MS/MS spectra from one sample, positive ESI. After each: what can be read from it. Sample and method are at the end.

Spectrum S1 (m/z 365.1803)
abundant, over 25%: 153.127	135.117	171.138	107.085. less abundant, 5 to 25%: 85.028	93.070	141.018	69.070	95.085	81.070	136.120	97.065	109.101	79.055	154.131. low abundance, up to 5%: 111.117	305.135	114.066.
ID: Likely formula C16H28O9 ([M+H]+, ion C16H29O9+). Eluted at 188 s.
Peak formulas, by exact mass: m/z 171.138 C10H19O2+ | m/z 153.127 C10H17O+ | m/z 141.018 C6H5O4+ | m/z 135.117 C10H15+ | m/z 111.117 C8H15+ | m/z 109.101 C8H13+ | m/z 107.085 C8H11+ | m/z 97.065 C6H9O+ | m/z 95.085 C7H11+ | m/z 93.070 C7H9+ | m/z 85.028 C4H5O2+ | m/z 81.070 C6H9+ | m/z 79.055 C6H7+ | m/z 69.070 C5H9+

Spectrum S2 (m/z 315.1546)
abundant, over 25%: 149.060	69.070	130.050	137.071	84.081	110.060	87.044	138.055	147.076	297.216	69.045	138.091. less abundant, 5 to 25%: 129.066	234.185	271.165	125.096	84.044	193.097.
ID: Tentative composition C14H23N2O6+. Eluted at 189 s.
Peak formulas, by exact mass: m/z 271.165 C13H23N2O4+ | m/z 193.097 C10H13N2O2+ | m/z 149.060 C9H9O2+ | m/z 147.076 C5H11N2O3+ | m/z 138.091 C8H12NO+ | m/z 138.055 C7H8NO2+ | m/z 137.071 C7H9N2O+ | m/z 130.050 C5H8NO3+ | m/z 129.066 C5H9N2O2+ | m/z 125.096 C8H13O+ | m/z 110.060 C6H8NO+ | m/z 87.044 C4H7O2+ | m/z 84.081 C5H10N+ | m/z 84.044 C4H6NO+ | m/z 69.070 C5H9+ | m/z 69.045 C3H5N2+

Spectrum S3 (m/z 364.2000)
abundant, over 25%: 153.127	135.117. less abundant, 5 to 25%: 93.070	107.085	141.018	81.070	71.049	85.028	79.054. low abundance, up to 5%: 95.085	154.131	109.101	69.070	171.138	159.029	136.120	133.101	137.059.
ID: Small ions: 153.127 C10H17O+, 135.117 C10H15+, 107.085 C8H11+, 93.070 C7H9+, 85.028 C4H5O2+, 81.070 C6H9+, 79.054 C6H7+, 71.049 C4H7O+. Eluted at 190 s.

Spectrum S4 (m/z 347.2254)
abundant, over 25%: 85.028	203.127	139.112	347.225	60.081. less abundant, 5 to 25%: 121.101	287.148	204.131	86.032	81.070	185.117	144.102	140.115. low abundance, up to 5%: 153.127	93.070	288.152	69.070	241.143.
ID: Small ions: 144.102 C7H14NO2+, 139.112 C9H15O+, 121.101 C9H13+, 85.028 C4H5O2+, 81.070 C6H9+, 60.081 C3H10N+. Often a marker: 85.028 (the acylcarnitine marker); isomers are possible. Eluted at 190 s.

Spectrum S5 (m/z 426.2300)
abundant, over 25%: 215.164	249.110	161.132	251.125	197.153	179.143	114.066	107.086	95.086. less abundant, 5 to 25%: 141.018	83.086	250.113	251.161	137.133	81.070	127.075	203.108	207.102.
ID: Small ions: 161.132 C12H17+, 137.133 C10H17+, 127.075 C7H11O2+, 114.066 C4H8N3O+, 107.086 C8H11+, 95.086 C7H11+, 83.086 C6H11+, 81.070 C6H9+. Eluted at 191 s.

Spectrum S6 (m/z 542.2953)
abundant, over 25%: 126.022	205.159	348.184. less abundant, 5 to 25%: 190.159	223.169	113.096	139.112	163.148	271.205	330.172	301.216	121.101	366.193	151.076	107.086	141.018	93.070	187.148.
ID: Small ions: 163.148 C12H19+, 151.076 C9H11O2+, 141.018 C6H5O4+, 139.112 C9H15O+, 121.101 C9H13+, 113.096 C7H13O+, 107.086 C8H11+, 93.070 C7H9+. Eluted at 192 s.

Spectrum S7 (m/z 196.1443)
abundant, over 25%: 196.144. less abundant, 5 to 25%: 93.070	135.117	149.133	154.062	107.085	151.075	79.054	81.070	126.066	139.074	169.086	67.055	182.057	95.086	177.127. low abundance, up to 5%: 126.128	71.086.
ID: Tentative composition C10H18N3O+. Eluted at 197 s.
Peak formulas, by exact mass: m/z 196.144 C10H18N3O+ (precursor) | m/z 139.074 C6H9N3O+• | m/z 126.128 C8H16N+ | m/z 126.066 C5H8N3O+ | m/z 107.085 C8H11+ | m/z 95.086 C7H11+ | m/z 93.070 C7H9+ | m/z 81.070 C6H9+ | m/z 79.054 C6H7+ | m/z 71.086 C5H11+ | m/z 67.055 C5H7+

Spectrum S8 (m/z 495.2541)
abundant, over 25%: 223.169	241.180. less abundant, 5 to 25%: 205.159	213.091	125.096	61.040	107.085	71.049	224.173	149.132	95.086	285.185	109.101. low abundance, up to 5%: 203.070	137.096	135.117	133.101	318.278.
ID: Ranked ion formulas (unconfirmed): C21H39N2O11+ (score 0.57, explains 93%). Under C21H39N2O11+: assigned ions: 285.185 C19H25O2+, 241.180 C14H25O3+, 223.169 C14H23O2+, 213.091 C14H13O2+, 205.159 C14H21O+, 203.070 C12H11O3+, 149.132 C11H17+, 137.096 C9H13O+, 135.117 C10H15+, 133.101 C10H13+, 125.096 C8H13O+, 109.101 C8H13+, 107.085 C8H11+, 95.086 C7H11+, 71.049 C4H7O+. Eluted at 202 s.

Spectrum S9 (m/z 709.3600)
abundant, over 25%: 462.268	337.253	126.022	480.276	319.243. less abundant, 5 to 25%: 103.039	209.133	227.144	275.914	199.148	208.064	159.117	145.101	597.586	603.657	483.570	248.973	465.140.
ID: Tentative composition C32H57N2O13S+. Eluted at 203 s.
Peak formulas, by exact mass: m/z 465.140 C14H29N2O13S+ | m/z 462.268 C22H40NO9+ | m/z 319.243 C24H31+ | m/z 248.973 C3H5O13+ | m/z 209.133 C16H17+ | m/z 208.064 C7H14NO4S+ | m/z 199.148 C15H19+ | m/z 159.117 C12H15+ | m/z 145.101 C11H13+ | m/z 126.022 C2H8NO3S+ | m/z 103.039 C4H7O3+

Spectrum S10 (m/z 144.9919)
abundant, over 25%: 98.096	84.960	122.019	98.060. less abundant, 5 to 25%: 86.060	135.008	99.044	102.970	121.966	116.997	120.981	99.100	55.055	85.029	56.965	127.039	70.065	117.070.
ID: Neutral losses: CO to 116.997. Eluted at 204 s.

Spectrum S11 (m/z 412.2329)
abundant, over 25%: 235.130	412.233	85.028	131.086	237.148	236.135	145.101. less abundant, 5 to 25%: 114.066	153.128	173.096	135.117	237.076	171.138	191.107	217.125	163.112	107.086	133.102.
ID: Tentative composition C21H34NO7+. A better scan would help confirm this. Eluted at 208 s.
Peak formulas, by exact mass: m/z 412.233 C21H34NO7+ (precursor) | m/z 237.148 C14H21O3+ | m/z 237.076 C12H13O5+ | m/z 191.107 C12H15O2+ | m/z 173.096 C12H13O+ | m/z 171.138 C10H19O2+ | m/z 163.112 C11H15O+ | m/z 153.128 C10H17O+ | m/z 145.101 C11H13+ | m/z 135.117 C10H15+ | m/z 133.102 C10H13+ | m/z 131.086 C10H11+ | m/z 107.086 C8H11+ | m/z 85.028 C4H5O2+

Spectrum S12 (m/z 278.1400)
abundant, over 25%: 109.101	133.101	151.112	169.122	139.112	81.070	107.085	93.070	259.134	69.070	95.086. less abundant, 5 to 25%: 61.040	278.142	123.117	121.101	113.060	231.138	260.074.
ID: Small ions: 169.122 C10H17O2+, 151.112 C10H15O+, 139.112 C9H15O+, 133.101 C10H13+, 123.117 C9H15+, 121.101 C9H13+, 113.060 C6H9O2+, 109.101 C8H13+, 107.085 C8H11+, 95.086 C7H11+, 93.070 C7H9+, 81.070 C6H9+, 69.070 C5H9+. Eluted at 210 s.

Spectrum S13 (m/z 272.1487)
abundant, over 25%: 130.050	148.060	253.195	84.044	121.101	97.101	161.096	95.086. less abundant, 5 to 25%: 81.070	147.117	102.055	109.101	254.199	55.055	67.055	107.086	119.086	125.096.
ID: Tentative composition C13H22NO5+. Eluted at 211 s.
Peak formulas, by exact mass: m/z 161.096 C11H13O+ | m/z 148.060 C5H10NO4+ | m/z 147.117 C11H15+ | m/z 130.050 C5H8NO3+ | m/z 125.096 C8H13O+ | m/z 121.101 C9H13+ | m/z 119.086 C9H11+ | m/z 109.101 C8H13+ | m/z 107.086 C8H11+ | m/z 102.055 C4H8NO2+ | m/z 97.101 C7H13+ | m/z 95.086 C7H11+ | m/z 84.044 C4H6NO+ | m/z 81.070 C6H9+ | m/z 67.055 C5H7+ | m/z 55.055 C4H7+

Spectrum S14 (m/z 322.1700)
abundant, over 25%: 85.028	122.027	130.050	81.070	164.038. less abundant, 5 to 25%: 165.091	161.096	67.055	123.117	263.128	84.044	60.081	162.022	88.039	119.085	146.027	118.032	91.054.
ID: Small ions: 130.050 C5H8NO3+, 123.117 C9H15+, 119.085 C9H11+, 91.054 C7H7+, 88.039 C3H6NO2+, 85.028 C4H5O2+, 84.044 C4H6NO+, 81.070 C6H9+, 67.055 C5H7+, 60.081 C3H10N+. Often a marker: 85.028 (the acylcarnitine marker); isomers are possible. Eluted at 216 s.

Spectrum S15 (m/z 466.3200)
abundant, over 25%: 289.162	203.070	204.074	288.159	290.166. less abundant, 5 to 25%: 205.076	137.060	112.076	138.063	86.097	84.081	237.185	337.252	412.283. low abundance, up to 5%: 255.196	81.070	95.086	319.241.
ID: Small ions: 112.076 C6H10NO+, 86.097 C5H12N+, 84.081 C5H10N+. Eluted at 225 s.

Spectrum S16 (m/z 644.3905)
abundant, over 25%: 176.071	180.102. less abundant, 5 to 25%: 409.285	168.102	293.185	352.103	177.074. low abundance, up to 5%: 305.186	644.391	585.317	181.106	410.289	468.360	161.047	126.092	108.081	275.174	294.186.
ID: Ranked ion formulas (unconfirmed): C35H54N3O8+ (score 0.15, explains 98%). Eluted at 225 s.

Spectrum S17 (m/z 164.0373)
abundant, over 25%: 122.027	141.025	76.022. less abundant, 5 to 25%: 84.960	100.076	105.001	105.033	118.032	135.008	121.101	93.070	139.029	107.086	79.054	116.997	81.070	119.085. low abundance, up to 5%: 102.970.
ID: Tentative composition C5H10NO3S+. The call may need more than this one scan. Eluted at 228 s.
Possible structures for C5H9NO3S [M+H]+ (probability): N-acetyl-l-cysteine, CC(=O)NC(CS)C(=O)O: 31% | S-Acetyl-Cysteine, CC(=O)SCC(N)C(=O)O: 5% | something else: 64%
Peak formulas, by exact mass: m/z 122.027 C3H8NO2S+ | m/z 118.032 C4H8NOS+ | m/z 105.001 C3H5O2S+ | m/z 100.076 C5H10NO+ | m/z 76.022 C2H6NS+

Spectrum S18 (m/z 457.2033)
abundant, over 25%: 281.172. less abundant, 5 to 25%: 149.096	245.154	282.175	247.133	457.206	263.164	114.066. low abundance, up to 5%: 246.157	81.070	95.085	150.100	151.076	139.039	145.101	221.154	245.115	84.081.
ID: Tentative composition C20H34NaO10+. Another ion of the same compound would help confirm this. Eluted at 233 s.
Peak formulas, by exact mass: m/z 457.206 C20H34NaO10+ (precursor) | m/z 281.172 C14H26NaO4+ | m/z 263.164 C16H23O3+ | m/z 247.133 C15H19O3+ | m/z 245.154 C16H21O2+ | m/z 149.096 C10H13O+

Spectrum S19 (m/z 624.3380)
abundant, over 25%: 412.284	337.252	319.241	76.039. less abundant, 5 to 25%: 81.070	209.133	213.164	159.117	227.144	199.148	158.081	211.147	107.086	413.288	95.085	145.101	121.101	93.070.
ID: [M+H-H2O]+ of C32H51NO12; a weak lead is CC(CCC(=O)NCC(=O)O)C1CCC2C3C(O)CC4CC(OC5OC(C(=O)O)C(O)C(O)C5O)CCC4(C)C3CC(O)C12C or something close to it. Eluted at 233 s.
Possible structures for C32H51NO12 [M+H-H2O]+ (probability): CC(CCC(=O)NCC(=O)O)C1CCC2C3C(O)CC4CC(OC5OC(C(=O)O)C(O)C(O)C5O)CCC4(C)C3CC(O)C12C: 12% | CC(CCC(=O)NCC(=O)O)C1CCC2C3C(O)CC4CC(O)CCC4(C)C3CC(OC3OC(C(=O)O)C(O)C(O)C3O)C12C (in silico): 6% | CC(CCC(=O)NCC(=O)O)C1CCC2C3CCC4CC(OC5OC(C(=O)O)C(O)C(O)C5O)CC(O)C4(C)C3CC(O)C12C: 5% | something else: 77%
Peak formulas, by exact mass: m/z 412.284 C26H38NO3+ | m/z 337.252 C24H33O+ | m/z 319.241 C24H31+ | m/z 213.164 C16H21+ | m/z 211.147 C16H19+ | m/z 209.133 C16H17+ | m/z 199.148 C15H19+ | m/z 159.117 C12H15+ | m/z 158.081 C7H12NO3+ | m/z 145.101 C11H13+ | m/z 121.101 C9H13+ | m/z 107.086 C8H11+ | m/z 95.085 C7H11+ | m/z 93.070 C7H9+ | m/z 81.070 C6H9+ | m/z 76.039 C2H6NO2+

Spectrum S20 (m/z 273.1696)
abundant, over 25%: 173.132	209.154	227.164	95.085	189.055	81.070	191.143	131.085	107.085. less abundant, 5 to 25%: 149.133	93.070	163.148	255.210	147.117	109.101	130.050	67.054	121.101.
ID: Likely formula C14H24O5 ([M+H]+, ion C14H25O5+). Eluted at 234 s.
Possible structures for C14H24O5 [M+H]+ (probability): 2-oxotetradecanedioic acid, O=C(O)CCCCCCCCCCCC(=O)C(=O)O: 13% | something else: 87%
Peak formulas, by exact mass: m/z 227.164 C13H23O3+ | m/z 209.154 C13H21O2+ | m/z 191.143 C13H19O+ | m/z 173.132 C13H17+ | m/z 163.148 C12H19+ | m/z 149.133 C11H17+ | m/z 147.117 C11H15+ | m/z 131.085 C10H11+ | m/z 121.101 C9H13+ | m/z 109.101 C8H13+ | m/z 107.085 C8H11+ | m/z 95.085 C7H11+ | m/z 93.070 C7H9+ | m/z 81.070 C6H9+ | m/z 67.054 C5H7+

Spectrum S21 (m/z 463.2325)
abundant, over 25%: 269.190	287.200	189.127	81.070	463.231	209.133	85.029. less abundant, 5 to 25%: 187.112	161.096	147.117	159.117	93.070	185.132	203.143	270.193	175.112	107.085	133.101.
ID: Likely formula C25H34O8 ([M+H]+, ion C25H35O8+). Eluted at 243 s.
Possible structures for C25H34O8 [M+H]+ (probability): 6-dehydrotestosterone 17-glucosiduronic acid, CC12CCC(=O)C=C1C=CC1C2CCC2(C)C(OC3OC(C(=O)O)C(O)C(O)C3O)CCC12: 7% | CC12CCC3C(CC=C4C=C(OC5OC(C(=O)O)C(O)C(O)C5O)CCC43C)C1CCC2=O: 5% | something else: 88%
Peak formulas, by exact mass: m/z 463.231 C25H35O8+ (precursor) | m/z 287.200 C19H27O2+ | m/z 269.190 C19H25O+ | m/z 209.133 C16H17+ | m/z 203.143 C14H19O+ | m/z 189.127 C13H17O+ | m/z 187.112 C13H15O+ | m/z 185.132 C14H17+ | m/z 175.112 C12H15O+ | m/z 161.096 C11H13O+ | m/z 159.117 C12H15+ | m/z 147.117 C11H15+ | m/z 133.101 C10H13+ | m/z 107.085 C8H11+ | m/z 93.070 C7H9+ | m/z 85.029 C4H5O2+ | m/z 81.070 C6H9+

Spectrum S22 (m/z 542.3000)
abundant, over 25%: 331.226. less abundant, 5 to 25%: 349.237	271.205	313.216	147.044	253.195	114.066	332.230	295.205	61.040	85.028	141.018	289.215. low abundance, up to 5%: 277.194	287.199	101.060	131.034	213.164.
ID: Ranked ion formulas (unconfirmed): C25H44N5O6S+ (score 0.15, explains 100%). Small ions: 141.018 C6H5O4+, 114.066 C4H8N3O+, 85.028 C4H5O2+. Eluted at 243 s.

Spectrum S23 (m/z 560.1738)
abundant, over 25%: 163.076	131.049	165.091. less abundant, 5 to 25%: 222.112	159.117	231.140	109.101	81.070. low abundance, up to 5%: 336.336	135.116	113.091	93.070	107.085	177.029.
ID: Ranked ion formulas (unconfirmed): C27H30NO12+ (score 0.15, explains 83%). Small ions: 159.117 C12H15+, 109.101 C8H13+, 81.070 C6H9+. Eluted at 246 s.

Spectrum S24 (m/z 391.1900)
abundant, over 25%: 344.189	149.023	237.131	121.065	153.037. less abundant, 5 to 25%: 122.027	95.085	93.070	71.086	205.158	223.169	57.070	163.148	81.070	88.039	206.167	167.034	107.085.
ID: Ranked ion formulas (unconfirmed): C17H31N2O6S+ (score 0.15, explains 100%). Small ions: 163.148 C12H19+, 121.065 C8H9O+, 107.085 C8H11+, 95.085 C7H11+, 93.070 C7H9+, 88.039 C3H6NO2+, 81.070 C6H9+, 71.086 C5H11+, 57.070 C4H9+. Eluted at 248 s.

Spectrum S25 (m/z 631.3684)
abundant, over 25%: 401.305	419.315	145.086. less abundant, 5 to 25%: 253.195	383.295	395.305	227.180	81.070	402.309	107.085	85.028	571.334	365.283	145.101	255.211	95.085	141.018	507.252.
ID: Likely formula C32H54O12 ([M+H]+, ion C32H55O12+). Class: Steroids and steroid derivatives. Eluted at 249 s.
Peak formulas, by exact mass: m/z 419.315 C26H43O4+ | m/z 401.305 C26H41O3+ | m/z 255.211 C19H27+ | m/z 253.195 C19H25+ | m/z 227.180 C17H23+ | m/z 145.101 C11H13+ | m/z 145.086 C7H13O3+ | m/z 141.018 C6H5O4+ | m/z 107.085 C8H11+ | m/z 95.085 C7H11+ | m/z 85.028 C4H5O2+ | m/z 81.070 C6H9+

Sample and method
Organism: Homo sapiens
Acquired on: Q Exactive
Preparation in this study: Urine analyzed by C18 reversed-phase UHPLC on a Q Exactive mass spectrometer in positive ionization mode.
Sample: clinical group: healthy; method: C18 RP-UHPLC positive mode, Q Exactive; material: urine
Data set: SEED Grants - - Urine
MassIVE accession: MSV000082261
